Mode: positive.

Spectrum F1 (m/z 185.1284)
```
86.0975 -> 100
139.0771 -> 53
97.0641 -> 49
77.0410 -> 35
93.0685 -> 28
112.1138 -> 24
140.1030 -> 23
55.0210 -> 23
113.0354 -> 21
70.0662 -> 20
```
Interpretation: The ion is C9H17N2O2+. Eluted at 227 s.

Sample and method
Source given for the study: vinegar
MS platform: Agilent 5977B,  TripleTOF5600
Material: commercial vinegar
Study: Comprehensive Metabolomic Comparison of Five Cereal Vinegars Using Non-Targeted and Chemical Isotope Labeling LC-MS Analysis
Tags: GC-MS, LC-MS
